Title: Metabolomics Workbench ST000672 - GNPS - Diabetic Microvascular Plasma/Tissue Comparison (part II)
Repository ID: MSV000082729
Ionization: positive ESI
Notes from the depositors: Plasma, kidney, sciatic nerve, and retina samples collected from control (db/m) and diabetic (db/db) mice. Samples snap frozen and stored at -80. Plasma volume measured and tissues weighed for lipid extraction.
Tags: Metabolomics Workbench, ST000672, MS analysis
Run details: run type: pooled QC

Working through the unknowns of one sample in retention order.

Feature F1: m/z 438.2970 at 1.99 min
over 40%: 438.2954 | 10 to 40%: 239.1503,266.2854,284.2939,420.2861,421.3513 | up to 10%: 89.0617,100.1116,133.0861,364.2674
Neutral losses: H2O to 420.2861. Probably LPE O-16:1, C21H44NO6P, as [M+H]+.

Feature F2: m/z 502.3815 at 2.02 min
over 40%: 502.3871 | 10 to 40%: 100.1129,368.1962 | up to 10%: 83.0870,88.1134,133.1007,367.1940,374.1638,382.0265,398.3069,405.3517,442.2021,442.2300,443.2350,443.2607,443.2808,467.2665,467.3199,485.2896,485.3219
Fragments with one fitting formula: 100.1129 C6H14N+, 88.1134 C5H14N+.

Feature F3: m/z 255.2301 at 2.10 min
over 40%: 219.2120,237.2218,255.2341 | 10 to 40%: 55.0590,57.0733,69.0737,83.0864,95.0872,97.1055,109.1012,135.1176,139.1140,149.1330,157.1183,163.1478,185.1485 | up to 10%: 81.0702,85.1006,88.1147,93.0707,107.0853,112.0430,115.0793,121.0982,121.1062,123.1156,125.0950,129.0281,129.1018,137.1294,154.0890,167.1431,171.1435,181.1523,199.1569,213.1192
Neutral losses: H2O to 237.2218. Main product ions: 237.2218 C16H29O+, 219.2120 C16H27+, 135.1176 C10H15+, 83.0864 C6H11+. Composition C16H31O2+; not identified further.

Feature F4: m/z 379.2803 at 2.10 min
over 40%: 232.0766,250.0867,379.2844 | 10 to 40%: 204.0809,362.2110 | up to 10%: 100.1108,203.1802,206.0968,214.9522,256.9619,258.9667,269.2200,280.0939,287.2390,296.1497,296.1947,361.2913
Composition C23H39O4+; not identified further. A better scan would help confirm this. Some main peaks are unassigned, so the spectrum may be mixed.

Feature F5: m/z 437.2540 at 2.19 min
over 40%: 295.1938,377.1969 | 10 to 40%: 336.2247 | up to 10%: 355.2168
Tentative composition C25H33N4O3+.

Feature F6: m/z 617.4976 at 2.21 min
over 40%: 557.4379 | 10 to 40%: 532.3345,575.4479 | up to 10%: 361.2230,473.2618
Formula candidates: C35H69O8+ (score 0.35, explains 62%).

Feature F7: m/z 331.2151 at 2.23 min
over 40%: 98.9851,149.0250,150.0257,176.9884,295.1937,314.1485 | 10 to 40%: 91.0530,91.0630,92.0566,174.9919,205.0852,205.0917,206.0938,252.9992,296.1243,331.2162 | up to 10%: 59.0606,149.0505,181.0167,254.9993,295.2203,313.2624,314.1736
Neutral losses: 2 H2O to 295.1937. Fragments with one fitting formula: 59.0606 C2H7N2+.

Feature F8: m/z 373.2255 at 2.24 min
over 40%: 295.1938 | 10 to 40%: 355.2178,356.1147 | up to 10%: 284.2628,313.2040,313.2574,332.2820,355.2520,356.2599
Neutral losses: H2O to 355.2178. Formula candidates: C17H33N4O3S+ (score 0.11, explains 52%).
